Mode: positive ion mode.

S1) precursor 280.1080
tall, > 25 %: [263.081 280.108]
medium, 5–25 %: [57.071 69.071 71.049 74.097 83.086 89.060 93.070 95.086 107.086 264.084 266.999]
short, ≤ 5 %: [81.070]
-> C16H14N3O2+; most likely C16H13N3O2 as [M+H]+. No structure assigned. Retention 2.8 min.
Peak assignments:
71.049 C4H7O+
81.070 C6H9+ (C10H5N3O2 lost)
93.070 C7H9+ (C9H5N3O2 lost)
263.081 C16H11N2O2+ (NH3 lost)
280.108 C16H14N3O2+ (precursor)

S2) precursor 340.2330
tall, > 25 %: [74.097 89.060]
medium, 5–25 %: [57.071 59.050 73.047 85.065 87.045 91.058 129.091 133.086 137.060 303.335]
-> Tentative composition C15H34NO7+. Retention 2.9 min.
Peak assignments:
57.071 C4H9+
59.050 C3H7O+
74.097 C4H12N+
85.065 C5H9O+
87.045 C4H7O2+
89.060 C4H9O2+
129.091 C7H13O2+
137.060 C8H9O2+

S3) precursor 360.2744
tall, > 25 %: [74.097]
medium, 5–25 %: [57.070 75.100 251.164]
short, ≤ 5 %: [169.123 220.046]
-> Tentative composition C19H38NO5+. Retention 3.1 min.
Peak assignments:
57.070 C4H9+
74.097 C4H12N+
169.123 C10H17O2+ (C9H21NO3 lost)

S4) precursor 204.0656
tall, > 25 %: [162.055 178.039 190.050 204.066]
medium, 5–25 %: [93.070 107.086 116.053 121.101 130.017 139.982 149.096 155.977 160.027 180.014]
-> C11H10NO3+; most likely C11H9NO3 as [M+H]+. No structure assigned. Retention 2.4 min.
Peak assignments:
162.055 C9H8NO2+ (C2H2O lost)
190.050 C10H8NO3+ (CH2 lost)
204.066 C11H10NO3+ (precursor)

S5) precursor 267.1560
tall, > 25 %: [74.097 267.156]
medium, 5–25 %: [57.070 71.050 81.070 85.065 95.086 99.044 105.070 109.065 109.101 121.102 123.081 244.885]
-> Low-mass fragments fit 109.101 C8H13+, 99.044 C5H7O2+, 95.086 C7H11+, 85.065 C5H9O+, 81.070 C6H9+, 71.050 C4H7O+. No formula scored well. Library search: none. Retention 2.8 min.

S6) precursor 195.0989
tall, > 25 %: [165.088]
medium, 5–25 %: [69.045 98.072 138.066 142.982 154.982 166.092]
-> Tentative composition C9H16NaO3+. This ion alone may not settle the call. Retention 2.5 min.
Peak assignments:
165.088 C8H14NaO2+ (CH2O lost)

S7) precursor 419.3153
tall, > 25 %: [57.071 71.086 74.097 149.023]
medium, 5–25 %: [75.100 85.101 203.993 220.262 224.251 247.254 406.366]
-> The ion is C26H43O4+. Retention 2.6 min.
Peak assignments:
57.071 C4H9+
71.086 C5H11+
85.101 C6H13+
149.023 C8H5O3+

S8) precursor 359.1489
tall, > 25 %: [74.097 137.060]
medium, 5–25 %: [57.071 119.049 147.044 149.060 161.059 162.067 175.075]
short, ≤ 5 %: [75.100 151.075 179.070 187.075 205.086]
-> The ion is C20H23O6+. Some main peaks are unassigned, so the spectrum may be mixed. Retention 3.0 min.

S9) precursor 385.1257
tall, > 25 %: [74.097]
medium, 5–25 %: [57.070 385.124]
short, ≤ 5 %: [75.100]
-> Tentative composition C19H22NaO7+. This ion alone may not settle the call. Some main peaks are unassigned, so the spectrum may be mixed. Retention 3.0 min.

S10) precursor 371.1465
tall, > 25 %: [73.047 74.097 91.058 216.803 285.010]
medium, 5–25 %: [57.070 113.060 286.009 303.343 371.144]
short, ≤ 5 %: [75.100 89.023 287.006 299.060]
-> Tentative composition C16H28KO7+. This ion alone may not settle the call. Some main peaks are unassigned, so the spectrum may be mixed. Retention 3.0 min.

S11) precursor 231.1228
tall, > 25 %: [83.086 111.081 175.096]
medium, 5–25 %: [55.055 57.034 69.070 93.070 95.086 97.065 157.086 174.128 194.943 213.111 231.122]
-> C11H19O5+; most likely C11H18O5 as [M+H]+. No structure assigned. Retention 2.4 min.
Candidates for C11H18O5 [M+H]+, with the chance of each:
8-(oxiran-2-ylmethoxy)-8-oxooctanoic acid, O=C(O)CCCCCCC(=O)OCC1CO1, p=0.29
other, p=0.71
Peak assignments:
55.055 C4H7+ (C7H12O5 lost)
57.034 C3H5O+ (C8H14O4 lost)
69.070 C5H9+ (C6H10O5 lost)
83.086 C6H11+ (C5H8O5 lost)
93.070 C7H9+ (C4H10O5 lost)
95.086 C7H11+ (C4H8O5 lost)
97.065 C6H9O+ (C5H10O4 lost)
111.081 C7H11O+ (C4H8O4 lost)
157.086 C8H13O3+ (C3H6O2 lost)
175.096 C8H15O4+ (C3H4O lost)
213.111 C11H17O4+ (H2O lost)
231.122 C11H19O5+ (precursor)

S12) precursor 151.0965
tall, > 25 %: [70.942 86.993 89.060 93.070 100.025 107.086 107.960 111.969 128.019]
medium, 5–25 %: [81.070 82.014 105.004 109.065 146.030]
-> Tentative composition C6H15O4+. Some main peaks are unassigned, so the spectrum may be mixed. Retention 3.1 min.

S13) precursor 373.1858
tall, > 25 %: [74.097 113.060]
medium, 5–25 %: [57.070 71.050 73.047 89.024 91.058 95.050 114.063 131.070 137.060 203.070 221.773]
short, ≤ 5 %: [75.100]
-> Low-mass fragments fit 137.060 C8H9O2+, 131.070 C6H11O3+, 113.060 C6H9O2+, 95.050 C6H7O+, 89.024 C3H5O3+, 71.050 C4H7O+. No formula scored well. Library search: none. Retention 3.0 min.

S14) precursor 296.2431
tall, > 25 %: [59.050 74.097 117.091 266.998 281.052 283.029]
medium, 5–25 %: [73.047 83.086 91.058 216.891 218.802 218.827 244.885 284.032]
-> Tentative composition C14H34NO5+. The call may need more than this one scan. Some main peaks are unassigned, so the spectrum may be mixed. Retention 2.6 min.

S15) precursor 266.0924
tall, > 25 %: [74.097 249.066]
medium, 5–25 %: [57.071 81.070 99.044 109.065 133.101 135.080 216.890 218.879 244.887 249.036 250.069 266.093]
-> Tentative composition C15H12N3O2+. Retention 2.6 min.
Peak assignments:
99.044 C5H7O2+ (C10H5N3 lost)
249.066 C15H9N2O2+ (NH3 lost)
266.093 C15H12N3O2+ (precursor)

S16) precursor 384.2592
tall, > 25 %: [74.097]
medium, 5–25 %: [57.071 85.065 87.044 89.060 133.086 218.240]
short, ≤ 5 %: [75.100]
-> Low-mass fragments fit 89.060 C4H9O2+, 87.044 C4H7O2+, 85.065 C5H9O+. Often a marker: 89.060 (polyethylene glycol unit); isomers are possible. No formula scored well. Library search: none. Retention 3.1 min.

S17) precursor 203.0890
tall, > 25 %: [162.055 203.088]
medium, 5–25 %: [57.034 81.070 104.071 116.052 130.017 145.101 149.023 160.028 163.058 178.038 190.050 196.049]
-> No formula scored well. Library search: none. Retention 2.4 min.

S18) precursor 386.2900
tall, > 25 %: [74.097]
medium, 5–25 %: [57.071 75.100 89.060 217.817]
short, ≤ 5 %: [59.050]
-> Tentative composition C21H40NO5+. Retention 2.9 min.
Peak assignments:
57.071 C4H9+
59.050 C3H7O+

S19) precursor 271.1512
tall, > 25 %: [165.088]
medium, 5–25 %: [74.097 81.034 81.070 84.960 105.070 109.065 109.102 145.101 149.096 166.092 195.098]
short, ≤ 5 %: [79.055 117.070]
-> Low-mass fragments fit 105.070 C8H9+, 74.097 C4H12N+. No formula scored well. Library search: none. Retention 2.9 min.

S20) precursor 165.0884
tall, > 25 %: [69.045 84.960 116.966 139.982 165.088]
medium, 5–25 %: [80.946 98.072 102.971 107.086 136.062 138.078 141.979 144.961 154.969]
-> Tentative composition C6H9N6+. The call may need more than this one scan. Some main peaks are unassigned, so the spectrum may be mixed. Retention 2.5 min.

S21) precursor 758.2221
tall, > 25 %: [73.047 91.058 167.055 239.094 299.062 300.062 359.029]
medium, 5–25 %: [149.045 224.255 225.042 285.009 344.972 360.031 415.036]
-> Likely siloxane background ion. Retention 2.9 min.

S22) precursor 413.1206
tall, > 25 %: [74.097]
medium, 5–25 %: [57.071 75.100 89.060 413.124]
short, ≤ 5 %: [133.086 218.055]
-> Tentative composition C20H22NaO8+. This ion alone may not settle the call. Some main peaks are unassigned, so the spectrum may be mixed. Retention 3.2 min.

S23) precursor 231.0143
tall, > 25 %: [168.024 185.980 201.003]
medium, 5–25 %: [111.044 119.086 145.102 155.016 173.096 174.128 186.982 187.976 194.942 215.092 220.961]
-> Precursor loses CH2O to 201.003. Ranked ion formulas (unconfirmed): C9H11O3S2+, score 0.54. If right, neutral C9H10O3S2, [M+H]+. Assuming C9H11O3S2+: assigned ions: 201.003 C8H9O2S2+, 155.016 C7H7O2S+, 119.086 C9H11+, 111.044 C6H7O2+. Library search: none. Retention 2.7 min.

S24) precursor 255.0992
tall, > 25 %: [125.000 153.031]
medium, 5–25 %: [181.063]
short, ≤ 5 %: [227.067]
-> C9H20O6P+; most likely C9H19O6P as [M+H]+. No structure assigned. Retention 2.6 min.
Peak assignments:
125.000 C2H6O4P+ (C7H14O2 lost)
153.031 C4H10O4P+ (C5H10O2 lost)
181.063 C6H14O4P+ (C3H6O2 lost)

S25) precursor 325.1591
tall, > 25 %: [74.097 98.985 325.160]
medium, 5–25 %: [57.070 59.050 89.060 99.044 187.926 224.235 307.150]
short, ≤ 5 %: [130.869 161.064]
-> Low-mass fragments fit 99.044 C5H7O2+, 89.060 C4H9O2+, 59.050 C3H7O+. No formula scored well. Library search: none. Retention 2.5 min.

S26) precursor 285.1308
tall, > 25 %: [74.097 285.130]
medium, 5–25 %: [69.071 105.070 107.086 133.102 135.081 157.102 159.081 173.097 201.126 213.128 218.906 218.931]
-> Low-mass fragments fit 135.081 C9H11O+, 107.086 C8H11+, 105.070 C8H9+, 74.097 C4H12N+. No formula scored well. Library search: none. Retention 3.2 min.

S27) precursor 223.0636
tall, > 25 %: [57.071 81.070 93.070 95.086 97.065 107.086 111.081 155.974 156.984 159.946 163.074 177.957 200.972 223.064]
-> Low-mass fragments fit 111.081 C7H11O+, 107.086 C8H11+, 97.065 C6H9O+, 95.086 C7H11+, 81.070 C6H9+. No formula scored well. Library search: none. Retention 3.2 min.

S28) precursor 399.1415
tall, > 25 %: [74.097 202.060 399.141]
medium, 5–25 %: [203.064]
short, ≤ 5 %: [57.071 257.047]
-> C20H24NaO7+; most likely C20H24O7 as [M+Na]+. No structure assigned. Retention 3.0 min.

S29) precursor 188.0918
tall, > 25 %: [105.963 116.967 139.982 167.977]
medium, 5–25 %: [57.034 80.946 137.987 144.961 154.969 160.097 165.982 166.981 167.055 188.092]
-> Low-mass fragments fit 160.097 C7H14NO3+. No formula scored well. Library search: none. Retention 3.2 min.

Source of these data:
Source given for the study: environmental samples
Instrument: Q Exactive HF
Preparation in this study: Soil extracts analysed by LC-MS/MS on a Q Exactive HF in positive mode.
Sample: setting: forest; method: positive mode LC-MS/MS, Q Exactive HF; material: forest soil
Data set: Tuebingen Forest Soil Meta-Metabolome
Repository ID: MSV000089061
